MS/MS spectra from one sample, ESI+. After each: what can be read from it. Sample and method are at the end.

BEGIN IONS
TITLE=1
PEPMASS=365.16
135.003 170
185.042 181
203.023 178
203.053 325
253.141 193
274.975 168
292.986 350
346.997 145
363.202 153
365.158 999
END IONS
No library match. Formula: undetermined. Observed at 18.2 min.

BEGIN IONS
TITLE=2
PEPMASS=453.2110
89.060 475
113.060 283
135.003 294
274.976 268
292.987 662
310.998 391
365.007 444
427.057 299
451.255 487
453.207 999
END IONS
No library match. Formula: undetermined. Fragments with one fitting formula: 113.060 C6H9O2+, 89.060 C4H9O2+. Commonly read as 89.060 (polyethylene glycol unit), though other structures fit. Observed at 18.2 min.

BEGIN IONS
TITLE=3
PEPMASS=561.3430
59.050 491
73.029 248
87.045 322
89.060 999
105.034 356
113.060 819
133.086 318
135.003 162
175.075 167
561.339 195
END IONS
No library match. Formula: undetermined. Fragments with one fitting formula: 133.086 C6H13O3+, 113.060 C6H9O2+, 89.060 C4H9O2+, 87.045 C4H7O2+, 73.029 C3H5O2+, 59.050 C3H7O+. Commonly read as 133.086 (polyethylene glycol unit), 89.060 (polyethylene glycol unit), though other structures fit. Observed at 18.2 min.

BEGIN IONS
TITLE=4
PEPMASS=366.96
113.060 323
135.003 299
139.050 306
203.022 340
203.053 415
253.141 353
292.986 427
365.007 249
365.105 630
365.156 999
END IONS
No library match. Formula: undetermined. Fragments with one fitting formula: 139.050 C6H7N2O2+, 113.060 C6H9O2+. Observed at 18.2 min.

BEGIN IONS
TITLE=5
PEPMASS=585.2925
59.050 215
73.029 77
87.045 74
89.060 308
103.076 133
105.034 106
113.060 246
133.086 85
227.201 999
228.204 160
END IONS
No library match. Formula: undetermined. Fragments with one fitting formula: 133.086 C6H13O3+, 113.060 C6H9O2+, 103.076 C5H11O2+, 89.060 C4H9O2+, 87.045 C4H7O2+, 73.029 C3H5O2+, 59.050 C3H7O+. Commonly read as 89.060 (polyethylene glycol unit), though other structures fit. Observed at 18.2 min.

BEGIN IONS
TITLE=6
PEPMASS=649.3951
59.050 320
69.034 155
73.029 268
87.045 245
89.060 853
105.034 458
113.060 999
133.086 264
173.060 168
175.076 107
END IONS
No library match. Formula: undetermined. Fragments with one fitting formula: 133.086 C6H13O3+, 113.060 C6H9O2+, 89.060 C4H9O2+, 87.045 C4H7O2+, 73.029 C3H5O2+, 69.034 C4H5O+, 59.050 C3H7O+. Commonly read as 133.086 (polyethylene glycol unit), 89.060 (polyethylene glycol unit), though other structures fit. Observed at 18.3 min.

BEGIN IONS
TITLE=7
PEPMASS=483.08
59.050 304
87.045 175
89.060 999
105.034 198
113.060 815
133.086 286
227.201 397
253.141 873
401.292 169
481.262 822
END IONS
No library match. Formula: undetermined. Fragments with one fitting formula: 133.086 C6H13O3+, 113.060 C6H9O2+, 89.060 C4H9O2+, 87.045 C4H7O2+. Commonly read as 133.086 (polyethylene glycol unit), 89.060 (polyethylene glycol unit), though other structures fit. Observed at 18.3 min.

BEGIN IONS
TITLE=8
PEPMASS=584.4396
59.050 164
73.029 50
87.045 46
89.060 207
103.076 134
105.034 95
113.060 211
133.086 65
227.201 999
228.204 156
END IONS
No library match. Formula: undetermined. Fragments with one fitting formula: 133.086 C6H13O3+, 113.060 C6H9O2+, 103.076 C5H11O2+, 89.060 C4H9O2+, 73.029 C3H5O2+, 59.050 C3H7O+. Commonly read as 89.060 (polyethylene glycol unit), though other structures fit. Observed at 18.3 min.

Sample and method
Species: Theonella swinhoei
Instrument: Q Exactive
Preparation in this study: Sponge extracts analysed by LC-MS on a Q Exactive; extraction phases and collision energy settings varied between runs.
Project: Theonella swinhoei (white chemotype)
